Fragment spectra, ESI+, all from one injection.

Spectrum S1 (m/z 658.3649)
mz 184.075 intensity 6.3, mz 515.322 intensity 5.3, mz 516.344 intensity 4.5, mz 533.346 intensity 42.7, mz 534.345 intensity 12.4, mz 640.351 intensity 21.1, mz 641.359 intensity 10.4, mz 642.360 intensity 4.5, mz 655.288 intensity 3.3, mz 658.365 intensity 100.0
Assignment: Formula candidates: C42H48N3O4+ 0.12. Retention 3.7 min.

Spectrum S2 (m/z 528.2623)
mz 126.025 intensity 60.4, mz 208.064 intensity 35.9 (C7H14NO4S+), mz 209.129 intensity 24.8, mz 227.144 intensity 23.7 (C16H19O+), mz 321.219 intensity 34.7 (C23H29O+), mz 331.206 intensity 68.4 (C24H27O+ (C2H15NO7S lost)), mz 349.213 intensity 100.0, mz 350.217 intensity 25.5, mz 367.229 intensity 52.9, mz 492.242 intensity 24.2 (C26H38NO6S+ (2 H2O lost))
Assignment: Best ion formula, uncertain: C26H42NO8S+. Likely class: Steroids and steroid derivatives. This scan alone may not settle the call. Retention 3.8 min.

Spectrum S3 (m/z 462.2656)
mz 126.025 intensity 100.0, mz 159.121 intensity 34.8 (C9H19S+), mz 185.132 intensity 40.9 (C14H17+), mz 199.149 intensity 50.5 (C15H19+), mz 208.065 intensity 57.5 (C7H14NO4S+), mz 209.133 intensity 39.0 (C16H17+), mz 227.147 intensity 42.0 (C13H23OS+), mz 227.181 intensity 26.2 (C17H23+), mz 337.250 intensity 59.1 (C24H33O+ (C2H7NO3S lost)), mz 462.267 intensity 50.5 (C26H40NO4S+ precursor)
Assignment: Best ion formula, uncertain: C26H40NO4S+. Retention 3.9 min.

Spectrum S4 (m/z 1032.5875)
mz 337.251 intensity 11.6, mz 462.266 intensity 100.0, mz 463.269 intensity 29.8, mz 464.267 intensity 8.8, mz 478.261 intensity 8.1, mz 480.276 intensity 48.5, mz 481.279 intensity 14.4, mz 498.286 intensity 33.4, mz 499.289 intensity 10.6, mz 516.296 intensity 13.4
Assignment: Best ion formula, uncertain: C52H91N2O14S2+. What was isolated is the M+1 isotope of that ion. Retention 3.9 min.

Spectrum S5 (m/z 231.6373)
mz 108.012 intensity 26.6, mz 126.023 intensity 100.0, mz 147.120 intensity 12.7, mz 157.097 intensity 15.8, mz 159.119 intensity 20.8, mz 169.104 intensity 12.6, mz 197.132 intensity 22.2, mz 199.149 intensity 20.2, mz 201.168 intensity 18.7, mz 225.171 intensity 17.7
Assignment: Not annotated. Retention 4.1 min.

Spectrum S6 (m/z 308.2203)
mz 122.064 intensity 5.4, mz 136.076 intensity 6.2 (C8H10NO+ (C10H20O2 lost)), mz 178.125 intensity 3.3, mz 179.133 intensity 16.3, mz 192.142 intensity 5.4, mz 262.216 intensity 15.9 (C17H28NO+ (CH2O2 lost)), mz 290.210 intensity 81.0 (C18H28NO2+ (H2O lost)), mz 291.215 intensity 12.4, mz 308.220 intensity 100.0 (C18H30NO3+ precursor)
Assignment: Ion C18H30NO3+, likely [M+H]+ of C18H29NO3; structure open. This scan alone may not settle the call. Retention 4.2 min.
Structure candidates for C18H29NO3 [M+H]+, most likely first: O=C(O)CC1(CN2CC3(CCCCC3)CC2=O)CCCCC1: 0.46 | 1-hydroxy-12-(5-hydroxy-6-methylpyridin-2-yl)dodecan-6-one, Cc1nc(CCCCCCC(=O)CCCCCO)ccc1O: 0.06 | none of these: 0.48

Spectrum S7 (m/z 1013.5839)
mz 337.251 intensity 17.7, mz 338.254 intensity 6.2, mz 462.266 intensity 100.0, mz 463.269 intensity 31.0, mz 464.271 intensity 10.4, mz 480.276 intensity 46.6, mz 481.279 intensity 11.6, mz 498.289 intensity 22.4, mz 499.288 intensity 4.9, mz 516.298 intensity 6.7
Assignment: Best ion formula, uncertain: C52H89N2O13S2+. This ion alone may not settle the call. Retention 4.2 min.

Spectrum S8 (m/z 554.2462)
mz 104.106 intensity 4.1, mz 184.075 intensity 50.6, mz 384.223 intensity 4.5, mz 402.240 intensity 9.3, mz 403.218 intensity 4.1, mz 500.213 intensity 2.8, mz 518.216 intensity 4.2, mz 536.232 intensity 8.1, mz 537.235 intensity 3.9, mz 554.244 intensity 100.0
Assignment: Formula candidates: C30H34F2N3O5+ 0.17. By mass alone: 104.106 C5H14NO+. Retention 4.2 min.

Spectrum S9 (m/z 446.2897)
mz 137.049 intensity 21.3, mz 199.150 intensity 25.1 (C15H19+), mz 209.132 intensity 31.3 (C16H17+), mz 227.143 intensity 47.3 (C16H19O+), mz 235.149 intensity 27.7 (C18H19+), mz 253.156 intensity 33.3, mz 317.226 intensity 45.8 (C24H29+ (C2H11NO5 lost)), mz 335.236 intensity 100.0 (C24H31O+ (C2H9NO4 lost)), mz 336.237 intensity 18.9, mz 353.247 intensity 31.8 (C24H33O2+ (C2H7NO3 lost))
Assignment: Tentatively 7-oxo-glycodeoxycholate, CC(CCC(=O)NCC(=O)O)C1CCC2C3C(=O)CC4CC(O)CCC4(C)C3CC(O)C12C (C26H41NO6, [M+H-H2O]+). Likely class: Steroids and steroid derivatives. Retention 4.3 min.
Structure candidates for C26H41NO6 [M+H-H2O]+, most likely first: 7-oxo-glycodeoxycholate, CC(CCC(=O)NCC(=O)O)C1CCC2C3C(=O)CC4CC(O)CCC4(C)C3CC(O)C12C: 0.52 | none of these: 0.48

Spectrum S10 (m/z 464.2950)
mz 137.048 intensity 100.0, mz 199.150 intensity 26.8 (C15H19+), mz 209.133 intensity 22.4 (C16H17+), mz 211.131 intensity 19.1, mz 227.139 intensity 36.2, mz 293.210 intensity 28.4 (C18H29O3+ (C8H13NO3 lost)), mz 317.225 intensity 22.6 (C24H29+ (C2H13NO6 lost)), mz 335.239 intensity 37.5 (C24H31O+ (C2H11NO5 lost)), mz 337.249 intensity 17.5, mz 353.247 intensity 30.4 (C24H33O2+ (C2H9NO4 lost))
Assignment: Ion C26H42NO6+, likely [M+H]+ of C26H41NO6; structure open. This scan alone may not settle the call. Retention 4.3 min.
Structure candidates for C26H41NO6 [M+H]+, most likely first: 7-oxo-glycodeoxycholate, CC(CCC(=O)NCC(=O)O)C1CCC2C3C(=O)CC4CC(O)CCC4(C)C3CC(O)C12C: 0.39 | none of these: 0.61

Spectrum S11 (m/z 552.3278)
mz 104.110 intensity 14.5, mz 148.005 intensity 6.9, mz 184.074 intensity 100.0 (C5H15NO4P+), mz 185.079 intensity 5.4, mz 381.313 intensity 5.7 (C20H46O4P+ (C6H5NO5 lost)), mz 415.320 intensity 15.5, mz 416.327 intensity 9.9 (C23H47NO3P+ (C3H4O6 lost)), mz 455.317 intensity 5.7, mz 457.325 intensity 6.0, mz 550.383 intensity 7.3
Assignment: A weak lead: LPC 18:2;O2, C26H50NO9P, [M+H]+. Retention 4.4 min.

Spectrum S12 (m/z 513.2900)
mz 126.025 intensity 51.4, mz 199.148 intensity 29.4 (C15H19+), mz 208.066 intensity 46.2, mz 213.166 intensity 37.3, mz 227.144 intensity 28.7 (C16H19O+), mz 227.178 intensity 28.9 (C17H23+), mz 319.239 intensity 29.9, mz 337.251 intensity 78.1 (C24H33O+ (C3H12O6S lost)), mz 462.265 intensity 100.0, mz 464.276 intensity 28.8
Assignment: Best ion formula, uncertain: C27H45O7S+. This scan alone may not settle the call. Retention 4.4 min.
Structure candidates for C27H48O9S [M+H-2H2O]+, most likely first: 5beta-scymnol sulfate, CC(CCC(O)C(CO)COS(=O)(=O)O)C1CCC2C3C(O)CC4CC(O)CCC4(C)C3CC(O)C12C: 0.28 | none of these: 0.72

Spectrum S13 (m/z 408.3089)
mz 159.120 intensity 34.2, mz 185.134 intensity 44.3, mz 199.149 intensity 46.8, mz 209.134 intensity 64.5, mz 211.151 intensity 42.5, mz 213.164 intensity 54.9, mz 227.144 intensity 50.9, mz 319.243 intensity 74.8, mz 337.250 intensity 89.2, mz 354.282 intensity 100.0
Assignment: Ion C24H42NO4+, likely [M+H]+ of C24H41NO4; structure open. Retention 4.6 min.

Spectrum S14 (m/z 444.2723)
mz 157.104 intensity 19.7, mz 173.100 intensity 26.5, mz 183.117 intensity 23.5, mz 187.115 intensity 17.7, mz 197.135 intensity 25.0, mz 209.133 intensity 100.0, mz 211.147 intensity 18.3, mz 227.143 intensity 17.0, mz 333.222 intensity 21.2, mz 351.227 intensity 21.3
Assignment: Best ion formula, uncertain: C26H38NO5+. Retention 4.6 min.

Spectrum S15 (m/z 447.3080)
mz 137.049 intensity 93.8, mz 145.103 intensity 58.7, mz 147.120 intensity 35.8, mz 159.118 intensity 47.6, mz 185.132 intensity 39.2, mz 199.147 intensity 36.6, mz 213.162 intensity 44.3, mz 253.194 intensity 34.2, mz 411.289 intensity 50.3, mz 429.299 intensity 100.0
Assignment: Ion formula C27H43O5+; adduct and structure open. Retention 4.7 min.

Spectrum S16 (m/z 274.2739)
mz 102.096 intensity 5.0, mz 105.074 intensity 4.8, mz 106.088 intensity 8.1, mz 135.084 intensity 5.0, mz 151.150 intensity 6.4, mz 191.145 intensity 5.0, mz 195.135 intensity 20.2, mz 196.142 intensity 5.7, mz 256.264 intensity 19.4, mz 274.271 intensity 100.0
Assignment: Losses from the precursor: H2O to 256.264. By mass alone: 106.088 C4H12NO2+. Retention 4.8 min.

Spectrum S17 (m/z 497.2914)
mz 145.102 intensity 24.0 (C11H13+), mz 201.164 intensity 21.9 (C15H21+), mz 213.165 intensity 25.4 (C16H21+), mz 215.181 intensity 24.2 (C16H23+), mz 253.194 intensity 23.7 (C19H25+), mz 363.303 intensity 25.3, mz 381.313 intensity 100.0, mz 382.316 intensity 28.7, mz 399.324 intensity 72.9 (C27H43O2+ (H2O4S lost)), mz 464.284 intensity 31.2
Assignment: Ion formula C27H45O6S+; adduct and structure open. Retention 4.9 min.

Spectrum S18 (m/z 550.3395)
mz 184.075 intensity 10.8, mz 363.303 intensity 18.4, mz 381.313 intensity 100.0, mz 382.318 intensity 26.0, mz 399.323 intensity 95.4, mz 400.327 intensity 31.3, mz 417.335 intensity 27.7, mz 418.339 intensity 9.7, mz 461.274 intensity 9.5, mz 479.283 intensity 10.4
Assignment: Ion formula C27H52NO8S+; adduct and structure open. Retention 4.9 min.

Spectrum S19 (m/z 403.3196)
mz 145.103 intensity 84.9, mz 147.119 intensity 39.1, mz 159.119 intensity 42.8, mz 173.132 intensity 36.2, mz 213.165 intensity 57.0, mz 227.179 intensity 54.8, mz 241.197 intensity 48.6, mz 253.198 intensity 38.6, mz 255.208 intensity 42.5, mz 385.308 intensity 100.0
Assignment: [M+H-2H2O]+ of C26H46O5; probably CC(CCC(O)CCO)C1CCC2C3C(O)CC4CC(O)CCC4(C)C3CC(O)C12C or a near isomer. Some main peaks are unassigned, so the spectrum may be mixed. Retention 4.9 min.

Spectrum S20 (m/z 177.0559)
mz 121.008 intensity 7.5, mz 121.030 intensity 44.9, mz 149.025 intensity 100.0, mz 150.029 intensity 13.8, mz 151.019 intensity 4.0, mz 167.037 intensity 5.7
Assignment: Best ion formula, uncertain: C7H13O3S+. May be an in-source fragment. Some main peaks are unassigned, so the spectrum may be mixed. Retention 4.9 min.

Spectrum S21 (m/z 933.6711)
mz 411.288 intensity 19.3 (C27H39O3+), mz 413.303 intensity 100.0 (C27H41O3+), mz 414.302 intensity 47.5, mz 415.305 intensity 8.5, mz 429.298 intensity 13.5 (C27H41O4+), mz 431.313 intensity 75.5 (C27H43O4+), mz 432.313 intensity 32.7, mz 482.346 intensity 31.6, mz 483.350 intensity 10.2, mz 484.360 intensity 18.2
Assignment: [2M+H]+ of C27H46O6; a weak lead is CC(CCC(O)C(C)C(=O)O)C1CCC2C3C(O)CC4CC(O)CCC4(C)C3CC(O)C12C or something close to it. This ion alone may not settle the call. Retention 5.1 min.

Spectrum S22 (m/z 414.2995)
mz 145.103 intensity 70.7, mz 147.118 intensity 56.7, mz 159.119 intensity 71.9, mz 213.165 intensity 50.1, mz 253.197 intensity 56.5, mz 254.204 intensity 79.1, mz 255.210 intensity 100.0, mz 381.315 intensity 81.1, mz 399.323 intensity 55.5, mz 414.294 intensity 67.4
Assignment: By mass alone: 147.118 C11H15+. Retention 5.1 min.

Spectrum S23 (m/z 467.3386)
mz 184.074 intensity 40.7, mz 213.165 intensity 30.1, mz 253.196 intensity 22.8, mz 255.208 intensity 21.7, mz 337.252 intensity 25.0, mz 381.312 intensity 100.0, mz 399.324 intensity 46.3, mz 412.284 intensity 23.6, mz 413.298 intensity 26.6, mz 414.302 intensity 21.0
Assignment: Not annotated. Retention 5.1 min.

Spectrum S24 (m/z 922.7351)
mz 381.313 intensity 29.3 (C27H41O+), mz 399.323 intensity 38.1 (C27H43O2+), mz 400.329 intensity 12.2, mz 414.300 intensity 16.4 (C26H40NO3+), mz 417.334 intensity 36.9 (C27H45O3+), mz 470.382 intensity 19.5, mz 471.306 intensity 17.0 (C36H39+), mz 472.302 intensity 100.0, mz 473.306 intensity 30.3, mz 475.339 intensity 23.4
Assignment: Best ion formula, uncertain: C54H100NO10+. Likely class: Steroids and steroid derivatives. This ion alone may not settle the call. Retention 5.1 min.

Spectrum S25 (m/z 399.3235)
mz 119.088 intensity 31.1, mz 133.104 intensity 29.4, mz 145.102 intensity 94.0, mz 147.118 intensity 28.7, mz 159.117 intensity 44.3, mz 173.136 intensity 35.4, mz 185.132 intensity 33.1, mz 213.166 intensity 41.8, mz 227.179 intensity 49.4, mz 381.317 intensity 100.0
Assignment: Ion formula C27H43O2+; adduct and structure open. This scan alone may not settle the call. Retention 5.1 min.

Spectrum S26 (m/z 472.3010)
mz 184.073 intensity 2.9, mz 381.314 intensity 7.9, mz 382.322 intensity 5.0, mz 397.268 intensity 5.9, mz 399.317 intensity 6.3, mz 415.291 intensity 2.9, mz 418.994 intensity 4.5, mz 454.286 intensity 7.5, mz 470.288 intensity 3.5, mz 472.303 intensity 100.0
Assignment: Losses from the precursor: C2H5NO2 to 397.268. Retention 5.1 min.

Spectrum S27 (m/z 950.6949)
mz 413.303 intensity 70.0 (C27H41O3+), mz 414.306 intensity 21.2, mz 431.314 intensity 82.8 (C27H43O4+), mz 432.317 intensity 24.0, mz 449.323 intensity 4.3, mz 484.361 intensity 100.0, mz 485.364 intensity 28.6, mz 486.312 intensity 4.6, mz 486.367 intensity 4.5, mz 489.317 intensity 20.2 (C36H41O+)
Assignment: [2M+NH4]+ of C27H46O6; a weak lead is CC(CCCC(CO)C(=O)O)C1CCC2C3C(O)CC4CC(O)CCC4(C)C3CC(O)C12C or something close to it. Likely class: Steroids and steroid derivatives. This ion alone may not settle the call. Retention 5.2 min.

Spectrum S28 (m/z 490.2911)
mz 104.110 intensity 10.1, mz 125.003 intensity 9.8, mz 146.983 intensity 32.2 (C4H4O4P+), mz 184.075 intensity 100.0 (C12H10NO+), mz 285.242 intensity 46.3 (C17H33O3+), mz 286.245 intensity 9.8, mz 427.318 intensity 21.6, mz 431.215 intensity 16.2 (C19H37NaO7P+ (C3H9N lost)), mz 471.307 intensity 33.9, mz 472.308 intensity 15.8
Assignment: Best ion formula, uncertain: C22H46NNaO7P+. This scan alone may not settle the call. Retention 5.3 min.

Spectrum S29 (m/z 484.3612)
mz 126.023 intensity 38.1, mz 159.117 intensity 19.4 (C12H15+), mz 213.165 intensity 21.0 (C16H21+), mz 227.180 intensity 17.0 (C17H23+), mz 255.210 intensity 20.4 (C19H27+), mz 323.271 intensity 25.8, mz 341.282 intensity 25.9 (C24H37O+ (C3H13NO5 lost)), mz 413.303 intensity 100.0 (C27H41O3+ (H9NO3 lost)), mz 414.303 intensity 28.3, mz 466.299 intensity 28.4
Assignment: Best ion formula, uncertain: C27H50NO6+. Retention 5.3 min.
Structure candidates for C27H46O6 [M+NH4]+, most likely first: CC(CCC(O)C(C)C(=O)O)C1CCC2C3C(O)CC4CC(O)CCC4(C)C3CC(O)C12C: 0.14 | none of these: 0.86

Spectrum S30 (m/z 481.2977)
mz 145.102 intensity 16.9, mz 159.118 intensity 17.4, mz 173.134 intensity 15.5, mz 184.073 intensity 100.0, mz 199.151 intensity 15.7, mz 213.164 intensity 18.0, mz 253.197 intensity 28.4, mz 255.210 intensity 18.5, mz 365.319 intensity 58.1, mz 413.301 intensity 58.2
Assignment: By mass alone: 145.102 C11H13+. Retention 5.4 min.

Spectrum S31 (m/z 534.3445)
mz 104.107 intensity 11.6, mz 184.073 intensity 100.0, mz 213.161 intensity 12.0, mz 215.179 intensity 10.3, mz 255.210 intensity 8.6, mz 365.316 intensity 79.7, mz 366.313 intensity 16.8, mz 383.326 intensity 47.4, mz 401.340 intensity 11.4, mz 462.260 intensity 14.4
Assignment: By mass alone: 104.107 C5H14NO+. Retention 5.4 min.

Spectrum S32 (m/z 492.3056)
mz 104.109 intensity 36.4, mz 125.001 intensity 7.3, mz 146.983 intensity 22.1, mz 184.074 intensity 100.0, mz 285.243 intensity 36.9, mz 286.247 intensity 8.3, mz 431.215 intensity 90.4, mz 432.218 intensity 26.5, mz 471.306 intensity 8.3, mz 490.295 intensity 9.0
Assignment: A weak lead: LPC 16:2, C24H46NO7P, [M+H]+. Some main peaks are unassigned, so the spectrum may be mixed. Retention 5.4 min.

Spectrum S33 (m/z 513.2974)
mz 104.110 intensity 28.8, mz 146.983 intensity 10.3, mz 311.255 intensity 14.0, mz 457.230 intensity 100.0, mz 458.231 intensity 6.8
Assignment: Best ion formula, uncertain: C25H46NaO9+. This scan alone may not settle the call. Some main peaks are unassigned, so the spectrum may be mixed. Retention 5.6 min.

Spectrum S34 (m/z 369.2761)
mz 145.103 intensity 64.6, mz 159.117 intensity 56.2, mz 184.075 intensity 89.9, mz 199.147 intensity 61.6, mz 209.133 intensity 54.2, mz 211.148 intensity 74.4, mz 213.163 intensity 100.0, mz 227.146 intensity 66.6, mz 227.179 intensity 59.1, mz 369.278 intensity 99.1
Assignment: By mass alone: 159.117 C12H15+. Retention 5.7 min.

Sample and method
Source given for the study: animalia
Mass spectrometer: maXis
Preparation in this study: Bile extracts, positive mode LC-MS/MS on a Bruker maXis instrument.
Method: positive mode LC-MS/MS, maXis
Material: bile
Data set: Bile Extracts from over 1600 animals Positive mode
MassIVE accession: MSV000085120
